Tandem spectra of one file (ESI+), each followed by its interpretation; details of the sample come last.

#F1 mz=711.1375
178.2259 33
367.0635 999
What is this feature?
Ion formula probably C28H32NaO20+. A better scan would help confirm this. Confidence 0.78. CE 10.
Peaks:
  367.0635 C14H16NaO10+

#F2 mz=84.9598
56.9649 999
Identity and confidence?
Reads as inorganic or metal-containing ion. Confidence 0.80. CE 80.

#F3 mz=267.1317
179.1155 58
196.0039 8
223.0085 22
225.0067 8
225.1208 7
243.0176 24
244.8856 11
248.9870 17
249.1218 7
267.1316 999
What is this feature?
Likely formula C11H20N2O4 ([M+Na]+, ion C11H20N2NaO4+). CE 15.

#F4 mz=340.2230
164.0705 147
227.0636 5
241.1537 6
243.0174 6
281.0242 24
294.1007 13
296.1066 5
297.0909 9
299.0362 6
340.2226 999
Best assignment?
Likely formula C17H29N3O4 ([M+H]+, ion C17H30N3O4+). A better scan would help confirm this. Confidence 0.80. CE 15.
Peaks:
  340.2226 C17H30N3O4+ precursor
  164.0705 C9H10NO2+ (C8H20N2O2 lost)

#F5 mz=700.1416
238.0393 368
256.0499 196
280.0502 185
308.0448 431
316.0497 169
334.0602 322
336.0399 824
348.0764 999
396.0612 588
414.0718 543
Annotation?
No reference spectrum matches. Formula candidates: C25H36NO18P2+, score 0.10. CE 25.

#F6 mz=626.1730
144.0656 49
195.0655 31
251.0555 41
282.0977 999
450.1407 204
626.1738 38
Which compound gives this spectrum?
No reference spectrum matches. Formula candidates: C27H32NO16+, score 0.74. Assuming C27H32NO16+: main product ions: 450.1407 C21H24NO10+, 282.0977 C13H16NO6+, 251.0555 C12H11O6+. Mass differences fit C6H8O6 to 450.1407. CE 25.

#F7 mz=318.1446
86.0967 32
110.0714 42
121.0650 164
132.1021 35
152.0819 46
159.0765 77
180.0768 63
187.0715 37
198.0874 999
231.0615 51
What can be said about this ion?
Likely formula C16H19N3O4 ([M+H]+, ion C16H20N3O4+). Confidence 0.83. CE 20.
Peaks:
  198.0874 C8H12N3O3+ (C8H8O lost)
  180.0768 C8H10N3O2+ (C8H10O2 lost)
  159.0765 C6H11N2O3+ (C10H9NO lost)
  152.0819 C7H10N3O+ (C9H10O3 lost)
  121.0650 C8H9O+ (C8H11N3O3 lost)
  110.0714 C5H8N3+

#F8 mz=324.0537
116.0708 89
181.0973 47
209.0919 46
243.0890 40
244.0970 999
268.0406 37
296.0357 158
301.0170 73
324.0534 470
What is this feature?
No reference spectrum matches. Formula candidates: C14H14NO6S+, score 0.50. Mass differences fit SO3 to 244.0970. Fragments with one fitting formula: 116.0708 C5H10NO2+. CE 20.

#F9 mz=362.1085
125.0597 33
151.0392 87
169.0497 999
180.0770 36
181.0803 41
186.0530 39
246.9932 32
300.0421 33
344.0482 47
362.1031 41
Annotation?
Ion formula probably C14H20NO10+. Confidence 0.81. CE 20.
Peaks:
  169.0497 C8H9O4+ (C6H11NO6 lost)
  151.0392 C8H7O3+

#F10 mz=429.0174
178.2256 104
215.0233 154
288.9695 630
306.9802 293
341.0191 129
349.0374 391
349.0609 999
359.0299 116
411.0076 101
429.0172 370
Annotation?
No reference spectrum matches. Formula candidates: C14H13N4O8S2+, score 0.66. The first would be C14H12N4O8S2 as [M+H]+. Assuming C14H13N4O8S2+: assigned ions: 411.0076 C14H11N4O7S2+, 359.0299 C11H11N4O8S+, 349.0609 C14H13N4O5S+, 341.0191 C11H9N4O7S+, 306.9802 C7H7N4O6S2+, 288.9695 C7H5N4O5S2+. Mass differences fit H2O to 411.0076, SO3 to 349.0609. CE 20.

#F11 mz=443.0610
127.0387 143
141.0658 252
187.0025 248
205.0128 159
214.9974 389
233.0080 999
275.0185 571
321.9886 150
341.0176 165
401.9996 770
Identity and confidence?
Ion formula probably C21H15O11+. Confidence 0.88. CE 20.
Peaks:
  275.0185 C13H7O7+ (C8H8O4 lost)
  127.0387 C6H7O3+

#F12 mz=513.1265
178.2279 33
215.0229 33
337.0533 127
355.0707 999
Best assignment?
Reads as siloxane background ion. Confidence 0.95. CE 20.

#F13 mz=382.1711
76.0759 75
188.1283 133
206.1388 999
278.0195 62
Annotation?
Ion formula probably C15H28NO10+. Confidence 0.63. CE 25.
Peaks:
  206.1388 C9H20NO4+ (C6H8O6 lost)
  188.1283 C9H18NO3+ (C6H10O7 lost)
  76.0759 C3H10NO+

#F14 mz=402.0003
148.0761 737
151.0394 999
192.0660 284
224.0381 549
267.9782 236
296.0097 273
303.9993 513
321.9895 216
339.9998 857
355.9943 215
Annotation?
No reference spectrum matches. No confident formula. Mass differences fit CH2O2 to 355.9943. CE 25.

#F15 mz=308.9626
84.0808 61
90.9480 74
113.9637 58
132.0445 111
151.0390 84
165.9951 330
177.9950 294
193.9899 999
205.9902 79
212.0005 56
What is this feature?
Reads as iron adduct ion (FeC10H9N2O4S+). Confidence 0.54. CE 50.

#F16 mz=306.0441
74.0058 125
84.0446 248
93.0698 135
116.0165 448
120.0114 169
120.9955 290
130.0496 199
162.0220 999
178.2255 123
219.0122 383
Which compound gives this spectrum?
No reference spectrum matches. No confident formula. Fragments with one fitting formula: 130.0496 C5H8NO3+, 93.0698 C7H9+, 84.0446 C4H6NO+. Possible markers: 84.0446 (glutamate or glutamine fragment). CE 50.

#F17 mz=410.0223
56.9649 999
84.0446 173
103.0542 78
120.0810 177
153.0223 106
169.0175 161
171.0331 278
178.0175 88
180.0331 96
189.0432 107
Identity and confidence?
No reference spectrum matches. No confident formula. Fragments with one fitting formula: 120.0810 C8H10N+, 103.0542 C8H7+, 84.0446 C4H6NO+. Possible markers: 120.0810 (phenylalanine immonium), 84.0446 (glutamate or glutamine fragment). CE 80.

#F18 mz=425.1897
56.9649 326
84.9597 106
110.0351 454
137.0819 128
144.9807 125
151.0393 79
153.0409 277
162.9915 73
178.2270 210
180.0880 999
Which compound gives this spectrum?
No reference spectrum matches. No confident formula. Fragments with one fitting formula: 110.0351 C4H4N3O+. CE 80.

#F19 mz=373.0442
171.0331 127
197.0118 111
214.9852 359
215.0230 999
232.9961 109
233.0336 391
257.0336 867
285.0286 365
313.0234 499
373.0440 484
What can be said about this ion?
Reads as metal adduct ion. Confidence 0.61. CE 20.

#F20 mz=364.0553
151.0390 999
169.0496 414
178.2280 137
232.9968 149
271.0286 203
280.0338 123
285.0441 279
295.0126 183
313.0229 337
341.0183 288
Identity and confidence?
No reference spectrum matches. No confident formula. Fragments with one fitting formula: 169.0496 C8H9O4+. CE 15.

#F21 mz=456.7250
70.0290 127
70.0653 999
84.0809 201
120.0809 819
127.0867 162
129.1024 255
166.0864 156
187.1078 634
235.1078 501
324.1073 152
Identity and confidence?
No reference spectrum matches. No confident formula. Fragments with one fitting formula: 129.1024 C6H13N2O+, 127.0867 C6H11N2O+, 120.0809 C8H10N+, 84.0809 C5H10N+, 70.0653 C4H8N+, 70.0290 C3H4NO+. Possible markers: 120.0809 (phenylalanine immonium), 84.0809 (lysine or pipecolate immonium), 70.0653 (proline immonium). CE 40.

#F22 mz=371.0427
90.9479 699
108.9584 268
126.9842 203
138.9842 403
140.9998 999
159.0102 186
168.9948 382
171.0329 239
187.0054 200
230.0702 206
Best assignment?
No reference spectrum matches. No confident formula. CE 50.

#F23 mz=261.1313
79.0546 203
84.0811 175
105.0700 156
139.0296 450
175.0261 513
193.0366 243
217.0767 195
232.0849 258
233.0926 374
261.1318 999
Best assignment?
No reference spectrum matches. No confident formula. Fragments with one fitting formula: 105.0700 C8H9+, 84.0811 C5H10N+, 79.0546 C6H7+. Possible markers: 84.0811 (lysine or pipecolate immonium). CE 40.

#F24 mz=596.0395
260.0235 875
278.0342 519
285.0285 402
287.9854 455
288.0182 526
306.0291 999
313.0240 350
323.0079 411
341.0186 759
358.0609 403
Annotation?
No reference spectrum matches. No confident formula. CE 30.

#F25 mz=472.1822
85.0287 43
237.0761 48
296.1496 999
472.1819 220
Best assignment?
Likely formula C21H29NO11 ([M+H]+, ion C21H30NO11+). Confidence 0.70. CE 25.
Peaks:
  472.1819 C21H30NO11+ precursor
  296.1496 C15H22NO5+ (C6H8O6 lost)
  237.0761 C12H13O5+
  85.0287 C4H5O2+

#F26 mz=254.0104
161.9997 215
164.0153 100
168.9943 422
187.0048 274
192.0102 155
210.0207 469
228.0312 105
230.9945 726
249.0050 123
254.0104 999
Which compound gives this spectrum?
Reads as iron adduct ion (FeC9H12NO4+). Confidence 0.93. CE 15.

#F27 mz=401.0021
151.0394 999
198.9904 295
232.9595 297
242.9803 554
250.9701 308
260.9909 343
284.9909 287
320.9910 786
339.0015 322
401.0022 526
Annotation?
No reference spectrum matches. Formula candidates: C13H10N2O11P+, score 0.16. CE 25.

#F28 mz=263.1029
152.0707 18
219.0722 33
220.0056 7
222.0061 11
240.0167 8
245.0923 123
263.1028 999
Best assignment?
Ion formula probably C13H15N2O4+. Possibly formed in the source. Confidence 0.85. CE 15.
Peaks:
  263.1028 C13H15N2O4+ precursor
  245.0923 C13H13N2O3+ (H2O lost)
  152.0707 C8H10NO2+ (C5H5NO2 lost)

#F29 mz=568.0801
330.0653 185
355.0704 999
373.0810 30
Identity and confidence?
Reads as siloxane background ion. Confidence 0.95. CE 20.

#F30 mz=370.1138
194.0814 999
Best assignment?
Ion formula C16H20NO9+; adduct and structure open. Class: Organooxygen compounds. A better scan would help confirm this. Confidence 0.95. CE 30.
Peaks:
  194.0814 C10H12NO3+ (C6H8O6 lost)

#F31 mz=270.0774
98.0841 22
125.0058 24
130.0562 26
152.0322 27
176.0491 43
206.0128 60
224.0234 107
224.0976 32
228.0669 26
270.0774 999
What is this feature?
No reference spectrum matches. No confident formula. Mass differences fit C2H2O to 228.0669. CE 20.

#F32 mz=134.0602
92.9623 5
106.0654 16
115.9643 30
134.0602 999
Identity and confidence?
Likely formula C8H7NO ([M+H]+, ion C8H8NO+). CE 10.

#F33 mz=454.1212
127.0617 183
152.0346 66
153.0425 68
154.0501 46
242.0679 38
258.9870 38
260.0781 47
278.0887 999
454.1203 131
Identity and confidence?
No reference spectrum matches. No confident formula. Mass differences fit C6H8O6 to 278.0887. CE 20.

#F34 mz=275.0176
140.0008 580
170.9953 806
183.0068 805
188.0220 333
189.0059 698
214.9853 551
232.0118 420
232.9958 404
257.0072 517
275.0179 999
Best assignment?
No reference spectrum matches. No confident formula. Mass differences fit H2O to 257.0072, HNCO to 232.0118. CE 20.

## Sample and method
Study organism: Homo sapiens
Dataset: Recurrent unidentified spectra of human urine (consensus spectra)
